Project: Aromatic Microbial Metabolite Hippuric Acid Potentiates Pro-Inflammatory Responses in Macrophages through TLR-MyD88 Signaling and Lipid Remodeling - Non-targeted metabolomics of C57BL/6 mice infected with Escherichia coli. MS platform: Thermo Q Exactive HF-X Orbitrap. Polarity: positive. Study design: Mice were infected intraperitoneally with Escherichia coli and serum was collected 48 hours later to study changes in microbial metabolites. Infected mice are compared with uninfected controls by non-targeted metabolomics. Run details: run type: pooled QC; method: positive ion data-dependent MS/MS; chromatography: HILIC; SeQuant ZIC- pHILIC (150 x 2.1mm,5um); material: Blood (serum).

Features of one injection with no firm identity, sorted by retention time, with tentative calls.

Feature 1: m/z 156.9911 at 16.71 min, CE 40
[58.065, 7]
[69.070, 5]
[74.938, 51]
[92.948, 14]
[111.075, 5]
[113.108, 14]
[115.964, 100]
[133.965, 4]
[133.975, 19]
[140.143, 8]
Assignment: Reads as inorganic or metal-containing ion.

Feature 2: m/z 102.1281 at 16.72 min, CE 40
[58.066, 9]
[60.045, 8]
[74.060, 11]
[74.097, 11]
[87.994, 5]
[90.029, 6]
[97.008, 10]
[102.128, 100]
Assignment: Composition C6H16N+; not identified further. This scan alone may not settle the call.

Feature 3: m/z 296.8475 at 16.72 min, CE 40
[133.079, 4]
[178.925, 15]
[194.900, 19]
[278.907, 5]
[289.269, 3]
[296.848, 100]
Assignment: Reads as inorganic or metal-containing ion.

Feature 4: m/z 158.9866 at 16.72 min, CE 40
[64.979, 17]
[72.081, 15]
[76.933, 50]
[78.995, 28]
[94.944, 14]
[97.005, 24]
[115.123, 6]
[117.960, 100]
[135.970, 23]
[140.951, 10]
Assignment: Reads as inorganic or metal-containing ion. The spectrum may be mixed.

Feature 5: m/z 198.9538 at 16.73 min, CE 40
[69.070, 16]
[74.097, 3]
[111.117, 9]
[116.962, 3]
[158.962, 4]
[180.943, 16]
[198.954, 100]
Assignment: Composition CH6NaO6P2+; not identified further.

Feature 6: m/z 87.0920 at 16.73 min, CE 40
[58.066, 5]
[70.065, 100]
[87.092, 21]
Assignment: [M+H]+ of C4H10N2; best candidate, uncertain: Piperazine, C1CNCCN1.
Peaks: 58.066 C3H8N+ loss of CH3N; 70.065 C4H8N+ loss of NH3; 87.092 precursor
Candidates for C4H10N2 [M+H]+, with the chance of each: 69% Piperazine, C1CNCCN1; 4% pyrrolidin-3-amine, NC1CCNC1; 27% not listed

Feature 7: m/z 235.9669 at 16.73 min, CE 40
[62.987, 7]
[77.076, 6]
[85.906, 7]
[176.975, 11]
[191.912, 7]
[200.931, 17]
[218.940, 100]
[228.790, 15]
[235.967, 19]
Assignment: Reads as inorganic or metal-containing ion. This scan alone may not settle the call.

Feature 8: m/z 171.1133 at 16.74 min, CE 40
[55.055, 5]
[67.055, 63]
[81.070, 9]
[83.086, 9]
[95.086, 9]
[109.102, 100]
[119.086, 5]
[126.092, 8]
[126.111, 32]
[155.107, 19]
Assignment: Composition C8H15N2O2+; not identified further.

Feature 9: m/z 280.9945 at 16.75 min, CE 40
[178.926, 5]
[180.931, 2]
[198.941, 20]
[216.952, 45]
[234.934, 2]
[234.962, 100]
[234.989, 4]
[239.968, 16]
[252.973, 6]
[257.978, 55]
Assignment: Reads as inorganic or metal-containing ion.

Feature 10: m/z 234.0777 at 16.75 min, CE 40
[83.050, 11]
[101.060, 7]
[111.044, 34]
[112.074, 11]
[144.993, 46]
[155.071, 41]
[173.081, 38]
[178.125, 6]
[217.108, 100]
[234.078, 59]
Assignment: Ion formula probably C7H17NNaO4S+. The spectrum may be mixed.

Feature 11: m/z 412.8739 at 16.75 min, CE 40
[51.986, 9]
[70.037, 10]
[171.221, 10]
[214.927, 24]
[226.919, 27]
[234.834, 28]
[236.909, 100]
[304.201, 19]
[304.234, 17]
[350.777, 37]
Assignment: Reads as inorganic or metal-containing ion.

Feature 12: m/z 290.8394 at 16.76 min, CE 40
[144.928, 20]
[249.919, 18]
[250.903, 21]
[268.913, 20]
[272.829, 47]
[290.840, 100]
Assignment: Reads as inorganic or metal-containing ion.

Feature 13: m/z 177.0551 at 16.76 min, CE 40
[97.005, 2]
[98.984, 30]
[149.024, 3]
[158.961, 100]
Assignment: Probably not a sample metabolite as such: calcium adduct ion, CaC4H13N2O3+. The spectrum may be mixed.

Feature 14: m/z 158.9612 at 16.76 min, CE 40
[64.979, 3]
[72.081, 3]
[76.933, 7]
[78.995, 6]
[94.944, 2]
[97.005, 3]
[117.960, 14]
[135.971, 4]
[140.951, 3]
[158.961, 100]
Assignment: Composition CH5O5P2+; not identified further. This ion alone may not settle the call.

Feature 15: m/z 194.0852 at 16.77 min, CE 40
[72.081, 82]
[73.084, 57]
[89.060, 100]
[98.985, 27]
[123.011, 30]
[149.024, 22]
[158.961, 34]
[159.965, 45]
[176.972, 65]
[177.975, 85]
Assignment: Composition C7H16NO3S+; not identified further. This ion alone may not settle the call. Much of the strong signal is not assigned to this ion. The spectrum may be mixed.

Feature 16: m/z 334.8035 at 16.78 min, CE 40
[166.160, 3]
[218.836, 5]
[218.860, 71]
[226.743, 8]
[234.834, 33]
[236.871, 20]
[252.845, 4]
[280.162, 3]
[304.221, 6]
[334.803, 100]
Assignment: Reads as inorganic or metal-containing ion.

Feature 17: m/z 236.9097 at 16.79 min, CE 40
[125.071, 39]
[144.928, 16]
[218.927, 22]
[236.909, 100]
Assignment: Ion formula probably CH5KNaO6P2+. This ion alone may not settle the call.

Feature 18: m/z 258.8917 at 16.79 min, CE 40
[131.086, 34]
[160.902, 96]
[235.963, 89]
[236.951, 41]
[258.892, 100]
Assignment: Reads as inorganic or metal-containing ion.

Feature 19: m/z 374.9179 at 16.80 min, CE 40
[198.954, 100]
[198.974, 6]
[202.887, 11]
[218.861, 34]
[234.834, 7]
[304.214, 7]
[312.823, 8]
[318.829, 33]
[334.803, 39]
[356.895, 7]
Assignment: Reads as inorganic or metal-containing ion.

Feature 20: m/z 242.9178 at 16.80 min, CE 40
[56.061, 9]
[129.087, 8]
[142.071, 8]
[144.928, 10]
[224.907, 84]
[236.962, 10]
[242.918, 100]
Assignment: Reads as inorganic or metal-containing ion.

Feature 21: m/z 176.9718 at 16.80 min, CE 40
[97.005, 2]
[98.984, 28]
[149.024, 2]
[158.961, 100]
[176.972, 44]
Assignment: Tentatively Medronic acid, O=P(O)(O)CP(=O)(O)O or a related isomer (CH6O6P2, [M+H]+). Class: Organic phosphonic acids and derivatives.
Peaks: 158.961 CH5O5P2+ loss of H2O; 176.972 precursor
Candidates for CH6O6P2 [M+H]+, with the chance of each: 47% Medronic acid, O=P(O)(O)CP(=O)(O)O; 53% not listed

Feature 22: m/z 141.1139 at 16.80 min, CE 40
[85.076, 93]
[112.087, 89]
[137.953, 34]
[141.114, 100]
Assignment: [M+H]+ of C6H12N4; best candidate, uncertain: Methenamine, C1N2CN3CN1CN(C2)C3.
Peaks: 85.076 C4H9N2+ loss of C2H4N2; 112.087 C5H10N3+ loss of CH3N; 141.114 precursor
Candidates for C6H12N4 [M+H]+, with the chance of each: 66% Methenamine, C1N2CN3CN1CN(C2)C3; 5% 1,3,5,7-tetrazatricyclo[5.1.1.13,5]decane, C1N2CN1CN1CN(C1)C2; 29% not listed

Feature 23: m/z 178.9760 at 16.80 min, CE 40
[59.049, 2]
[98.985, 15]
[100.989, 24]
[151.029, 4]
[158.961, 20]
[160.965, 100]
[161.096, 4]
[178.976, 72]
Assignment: Reads as inorganic or metal-containing ion.

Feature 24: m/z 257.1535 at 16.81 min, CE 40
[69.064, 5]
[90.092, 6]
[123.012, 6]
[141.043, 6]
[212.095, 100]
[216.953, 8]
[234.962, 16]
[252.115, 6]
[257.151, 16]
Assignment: Losses from the precursor: C2H7N to 212.095. Small ions: 90.092 C4H12NO+.

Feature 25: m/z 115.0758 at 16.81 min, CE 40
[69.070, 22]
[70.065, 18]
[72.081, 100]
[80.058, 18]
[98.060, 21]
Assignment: Small ions: 70.065 C4H8N+, 69.070 C5H9+. Often a marker: 70.065 (proline immonium); isomers are possible. The spectrum may be mixed.

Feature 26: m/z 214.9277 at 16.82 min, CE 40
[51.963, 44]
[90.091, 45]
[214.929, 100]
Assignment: Composition CH6KO6P2+; not identified further. This ion alone may not settle the call.

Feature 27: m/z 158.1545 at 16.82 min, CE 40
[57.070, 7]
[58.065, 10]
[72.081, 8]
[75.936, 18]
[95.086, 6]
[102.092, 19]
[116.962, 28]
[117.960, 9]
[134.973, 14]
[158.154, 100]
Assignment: Ion formula probably C9H20NO+.

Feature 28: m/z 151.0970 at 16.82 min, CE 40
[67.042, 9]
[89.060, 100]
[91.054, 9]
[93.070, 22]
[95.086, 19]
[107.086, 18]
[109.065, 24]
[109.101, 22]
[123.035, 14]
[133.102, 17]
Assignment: Tentatively Triethylene glycol, OCCOCCOCCO or a related isomer (C6H14O4, [M+H]+).

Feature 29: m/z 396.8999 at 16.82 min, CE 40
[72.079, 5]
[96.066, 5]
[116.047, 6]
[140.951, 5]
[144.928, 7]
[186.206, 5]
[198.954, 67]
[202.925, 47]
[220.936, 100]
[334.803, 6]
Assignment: Reads as inorganic or metal-containing ion.

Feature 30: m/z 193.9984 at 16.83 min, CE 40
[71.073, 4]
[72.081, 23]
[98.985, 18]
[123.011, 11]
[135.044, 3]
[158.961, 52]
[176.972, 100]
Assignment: Likely Medronic acid, O=P(O)(O)CP(=O)(O)O (CH6O6P2, [M+NH4]+). Class: Organic phosphonic acids and derivatives.
Peaks: 158.961 CH5O5P2+ loss of H2O + NH3; 176.972 CH7O6P2+ loss of NH3
Candidates for CH6O6P2 [M+NH4]+, with the chance of each: 80% Medronic acid, O=P(O)(O)CP(=O)(O)O; 20% not listed

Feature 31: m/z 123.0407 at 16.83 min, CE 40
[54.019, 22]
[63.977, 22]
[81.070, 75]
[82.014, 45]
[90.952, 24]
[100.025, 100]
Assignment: Probably not a sample metabolite as such: magnesium adduct ion, MgC4H7N2O+. This scan alone may not settle the call.

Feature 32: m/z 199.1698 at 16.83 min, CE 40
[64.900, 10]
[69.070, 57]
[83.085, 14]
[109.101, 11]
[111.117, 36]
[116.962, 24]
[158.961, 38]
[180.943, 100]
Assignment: Composition C12H23O2+; not identified further. The spectrum may be mixed.

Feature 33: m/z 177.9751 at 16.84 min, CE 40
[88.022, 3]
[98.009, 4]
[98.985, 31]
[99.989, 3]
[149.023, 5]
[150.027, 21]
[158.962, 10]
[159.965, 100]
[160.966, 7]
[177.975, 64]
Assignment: Composition CH7O6P2+; not identified further. The selected precursor is its M+1 isotope peak.

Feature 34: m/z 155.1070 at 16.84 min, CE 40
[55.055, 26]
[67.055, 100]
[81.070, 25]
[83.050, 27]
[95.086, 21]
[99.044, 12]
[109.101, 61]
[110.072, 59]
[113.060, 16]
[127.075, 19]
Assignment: C9H15O2+; most likely C9H14O2 as [M+H]+. No structure assigned.
Peaks: 55.055 C4H7+ loss of C5H8O2; 67.055 C5H7+ loss of C4H8O2; 81.070 C6H9+ loss of C3H6O2; 83.050 C5H7O+ loss of C4H8O; 95.086 C7H11+ loss of C2H4O2; 99.044 C5H7O2+ loss of C4H8; 109.101 C8H13+ loss of CH2O2; 113.060 C6H9O2+ loss of C3H6; 127.075 C7H11O2+ loss of C2H4
Candidates for C9H14O2 [M+H]+, with the chance of each: 6% 5-pentyl-3H-furan-2-one, CCCCCC1=CCC(=O)O1; 94% not listed
